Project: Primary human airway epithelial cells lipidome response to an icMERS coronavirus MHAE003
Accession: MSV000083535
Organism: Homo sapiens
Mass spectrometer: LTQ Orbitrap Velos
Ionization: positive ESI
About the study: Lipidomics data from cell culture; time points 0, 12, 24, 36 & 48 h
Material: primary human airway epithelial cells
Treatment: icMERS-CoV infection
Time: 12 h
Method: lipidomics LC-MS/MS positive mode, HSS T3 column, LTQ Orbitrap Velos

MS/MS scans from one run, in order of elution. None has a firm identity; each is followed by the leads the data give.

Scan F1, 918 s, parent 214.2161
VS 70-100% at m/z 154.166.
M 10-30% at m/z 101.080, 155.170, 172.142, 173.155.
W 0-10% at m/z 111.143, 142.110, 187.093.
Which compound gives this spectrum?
Ion formula probably C13H28NO+. This scan alone may not settle the call. Some main peaks are unassigned, so the spectrum may be mixed.

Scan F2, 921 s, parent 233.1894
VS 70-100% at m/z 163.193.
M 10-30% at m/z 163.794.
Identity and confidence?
Ion formula C16H25O+; adduct and structure open. This scan alone may not settle the call. Some main peaks are unassigned, so the spectrum may be mixed.

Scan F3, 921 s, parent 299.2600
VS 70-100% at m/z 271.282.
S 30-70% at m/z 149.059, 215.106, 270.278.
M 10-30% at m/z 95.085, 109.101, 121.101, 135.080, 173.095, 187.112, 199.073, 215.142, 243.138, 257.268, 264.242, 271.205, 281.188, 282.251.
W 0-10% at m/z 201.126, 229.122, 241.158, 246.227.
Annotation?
Low-mass fragments fit 109.101 C8H13+, 95.085 C7H11+. No confident formula. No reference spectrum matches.

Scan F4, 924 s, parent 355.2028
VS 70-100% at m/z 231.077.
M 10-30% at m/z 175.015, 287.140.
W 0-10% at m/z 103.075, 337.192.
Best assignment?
Mass differences fit C5H8 to 287.140. Assigned ions: 337.192 C19H30O3P+, 287.140 C14H24O4P+, 231.077 C10H16O4P+, 175.015 C6H8O4P+. Ion formula probably C19H32O4P+. Confidence 0.61.

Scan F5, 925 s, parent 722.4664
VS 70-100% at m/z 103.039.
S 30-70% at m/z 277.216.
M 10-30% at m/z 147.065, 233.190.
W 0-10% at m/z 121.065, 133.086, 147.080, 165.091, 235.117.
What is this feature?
Main product ions: 277.216 C18H29O2+, 233.190 C16H25O+, 147.065 C6H11O4+, 103.039 C4H7O3+. [M+NH4]+ of C36H64O13; best candidate, uncertain: CC(C)(C)CC(C)(C)c1ccc(OCCOCCOCCOCCOCCOCCOCCOCCOCCOCCOCC(=O)O)cc1. Confidence 0.54.
Possible structures for C36H64O13 [M+NH4]+ (probability): CC(C)(C)CC(C)(C)c1ccc(OCCOCCOCCOCCOCCOCCOCCOCCOCCOCCOCC(=O)O)cc1: 54% | CCCCCCCCc1ccc(OCCOCCOCCOCCOCCOCCOCCOCCOCCOCCOCC(=O)O)cc1: 14% | other: 32%

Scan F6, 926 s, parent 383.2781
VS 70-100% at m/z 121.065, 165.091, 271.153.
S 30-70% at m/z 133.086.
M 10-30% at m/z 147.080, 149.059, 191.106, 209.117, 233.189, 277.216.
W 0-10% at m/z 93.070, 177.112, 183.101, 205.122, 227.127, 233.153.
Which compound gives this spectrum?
[M+H]+ of C22H38O5, probably Triton X-45(n=4), CC(C)(C)CC(C)(C)c1ccc(OCCOCCOCCOCCO)cc1. Class: Benzene and substituted derivatives. Confidence 0.75.
Possible structures for C22H38O5 [M+H]+ (probability): Triton X-45(n=4), CC(C)(C)CC(C)(C)c1ccc(OCCOCCOCCOCCO)cc1: 75% | other: 25%

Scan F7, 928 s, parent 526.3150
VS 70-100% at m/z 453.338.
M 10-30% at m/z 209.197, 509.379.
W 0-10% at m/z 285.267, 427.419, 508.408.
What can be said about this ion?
Ion formula C31H44NO6+; adduct and structure open. This scan alone may not settle the call. Some main peaks are unassigned, so the spectrum may be mixed.

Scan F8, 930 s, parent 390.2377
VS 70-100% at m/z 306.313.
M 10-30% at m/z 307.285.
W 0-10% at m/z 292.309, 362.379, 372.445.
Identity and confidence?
Ion formula C21H32N3O4+; adduct and structure open. This scan alone may not settle the call. Some main peaks are unassigned, so the spectrum may be mixed.
